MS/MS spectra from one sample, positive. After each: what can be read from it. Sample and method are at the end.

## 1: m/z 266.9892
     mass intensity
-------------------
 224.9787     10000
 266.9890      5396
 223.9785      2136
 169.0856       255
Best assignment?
Likely inorganic or metal-containing ion. Estimated probability 0.80. Observed at 89.2 min.

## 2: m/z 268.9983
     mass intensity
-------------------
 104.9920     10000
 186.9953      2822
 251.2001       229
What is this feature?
Reads as salt cluster ion (C6H9O6Na4+). Estimated probability 0.97. Observed at 89.0 min.

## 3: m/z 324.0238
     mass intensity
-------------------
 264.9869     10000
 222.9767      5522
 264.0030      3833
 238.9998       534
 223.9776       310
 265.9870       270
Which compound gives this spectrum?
Neutral losses: C2H4O2 to 264.0030. Ranked ion formulas (unconfirmed): C8H16KNO8P+ (65% of fragment height). If right, neutral C8H16NO8P, [M+K]+. If C8H16KNO8P+: peaks explained: 264.9869 C6H11KO7P+, 264.0030 C6H12KNO6P+, 222.9767 C4H9KO6P+. Observed at 88.9 min.

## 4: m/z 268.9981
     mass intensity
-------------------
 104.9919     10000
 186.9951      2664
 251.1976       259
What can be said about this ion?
Reads as salt cluster ion (C6H9O6Na4+). Estimated probability 0.97. Observed at 89.9 min.

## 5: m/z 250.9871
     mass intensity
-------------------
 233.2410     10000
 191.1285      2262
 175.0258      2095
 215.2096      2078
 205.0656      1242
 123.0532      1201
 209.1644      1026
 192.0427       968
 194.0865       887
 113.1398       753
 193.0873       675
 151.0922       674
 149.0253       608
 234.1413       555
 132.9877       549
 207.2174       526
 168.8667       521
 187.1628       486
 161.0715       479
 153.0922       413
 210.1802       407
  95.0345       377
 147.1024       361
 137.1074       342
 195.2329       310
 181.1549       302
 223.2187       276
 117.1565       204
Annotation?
Likely inorganic or metal-containing ion. This scan alone may not settle the call. Estimated probability 0.78. Observed at 90.0 min.

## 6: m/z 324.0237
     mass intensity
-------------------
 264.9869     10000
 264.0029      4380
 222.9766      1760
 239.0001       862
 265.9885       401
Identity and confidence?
Neutral losses: C2H4O2 to 264.0029. Ranked ion formulas (unconfirmed): C8H16KNO8P+ (78% of fragment height). If right, neutral C8H16NO8P, [M+K]+. If C8H16KNO8P+: fragments: 264.9869 C6H11KO7P+, 264.0029 C6H12KNO6P+, 222.9766 C4H9KO6P+. Observed at 90.0 min.

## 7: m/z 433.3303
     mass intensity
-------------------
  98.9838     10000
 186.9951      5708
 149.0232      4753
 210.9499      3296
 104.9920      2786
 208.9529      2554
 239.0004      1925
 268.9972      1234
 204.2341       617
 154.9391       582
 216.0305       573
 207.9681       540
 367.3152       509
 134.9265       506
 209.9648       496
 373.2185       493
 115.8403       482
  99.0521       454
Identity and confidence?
Tentative composition C27H45O4+. This scan alone may not settle the call. Some main peaks are unassigned, so the spectrum may be mixed. Observed at 89.6 min.

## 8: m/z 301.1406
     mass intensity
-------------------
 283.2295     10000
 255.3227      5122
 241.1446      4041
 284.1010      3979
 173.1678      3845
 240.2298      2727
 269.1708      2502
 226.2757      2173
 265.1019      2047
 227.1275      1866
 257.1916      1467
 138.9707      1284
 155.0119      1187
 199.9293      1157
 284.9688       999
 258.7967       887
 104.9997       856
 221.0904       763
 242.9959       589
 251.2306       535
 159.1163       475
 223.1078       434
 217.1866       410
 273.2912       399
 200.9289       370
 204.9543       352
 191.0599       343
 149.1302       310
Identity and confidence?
Tentative composition C16H22NaO4+. Another ion of the same compound would help confirm this. Some main peaks are unassigned, so the spectrum may be mixed. Observed at 89.2 min.

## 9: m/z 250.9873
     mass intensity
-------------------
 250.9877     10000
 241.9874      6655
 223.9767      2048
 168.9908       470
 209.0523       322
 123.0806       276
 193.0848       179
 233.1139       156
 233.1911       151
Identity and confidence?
Likely inorganic or metal-containing ion. Estimated probability 0.80. Observed at 88.9 min.

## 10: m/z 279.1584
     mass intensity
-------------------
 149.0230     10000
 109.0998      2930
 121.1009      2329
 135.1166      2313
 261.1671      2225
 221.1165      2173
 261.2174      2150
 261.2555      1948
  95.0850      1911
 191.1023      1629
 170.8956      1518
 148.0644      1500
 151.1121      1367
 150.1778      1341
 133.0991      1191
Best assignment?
Ion C16H23O4+, likely [M+H]+ of C16H22O4; structure open. Estimated probability 0.88. Observed at 89.9 min.
Peaks: m/z 221.1165 C13H17O3+ (loss of C3H6O); m/z 151.1121 C10H15O+ (loss of C6H8O3); m/z 149.0230 C8H5O3+ (loss of C8H18O); m/z 135.1166 C10H15+ (loss of C6H8O4); m/z 121.1009 C9H13+ (loss of C7H10O4); m/z 95.0850 C7H11+ (loss of C9H12O4)
Candidates for C16H22O4 [M+H]+, with the chance of each: 11% Dibutyl phthalate, CCCCOC(=O)c1ccccc1C(=O)OCCCC; 4% Diisobutyl phthalate, CC(C)COC(=O)c1ccccc1C(=O)OCC(C)C; 3% Octyl hydrogen phthalate, CCCCCCCCOC(=O)c1ccccc1C(=O)O; 82% other

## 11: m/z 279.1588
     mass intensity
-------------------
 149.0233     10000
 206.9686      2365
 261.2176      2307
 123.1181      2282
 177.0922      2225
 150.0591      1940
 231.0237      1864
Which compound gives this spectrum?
Ion C16H23O4+, likely [M+H]+ of C16H22O4; structure open. Observed at 88.9 min.

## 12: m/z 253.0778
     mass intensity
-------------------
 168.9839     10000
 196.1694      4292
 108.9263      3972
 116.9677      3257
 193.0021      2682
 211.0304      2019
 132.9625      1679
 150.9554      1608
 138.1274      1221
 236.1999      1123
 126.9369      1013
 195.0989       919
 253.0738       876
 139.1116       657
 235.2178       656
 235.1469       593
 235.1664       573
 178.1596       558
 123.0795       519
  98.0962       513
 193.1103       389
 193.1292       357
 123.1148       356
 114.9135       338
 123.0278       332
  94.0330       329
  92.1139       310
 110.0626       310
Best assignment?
Neutral losses: C3H6 to 211.0304. By mass alone: 98.0962 C6H12N+. Observed at 89.9 min.

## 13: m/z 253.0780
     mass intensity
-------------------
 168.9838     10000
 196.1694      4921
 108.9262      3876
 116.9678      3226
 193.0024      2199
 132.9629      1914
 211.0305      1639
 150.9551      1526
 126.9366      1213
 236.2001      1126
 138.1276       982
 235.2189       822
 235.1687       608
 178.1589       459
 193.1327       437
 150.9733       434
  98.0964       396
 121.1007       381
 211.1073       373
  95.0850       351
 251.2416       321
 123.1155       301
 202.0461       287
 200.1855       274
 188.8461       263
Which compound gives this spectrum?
Neutral losses: C3H6 to 211.0305. Observed at 88.8 min.

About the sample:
Sample origin: Homo sapiens
Mass spectrometer: LTQ Orbitrap Velos
Run details: method: lipidomics, positive mode; material: Calu-3 2B4 cells; time: 3 hours; treatment: MERS-CoV delta35 mutant infection
Data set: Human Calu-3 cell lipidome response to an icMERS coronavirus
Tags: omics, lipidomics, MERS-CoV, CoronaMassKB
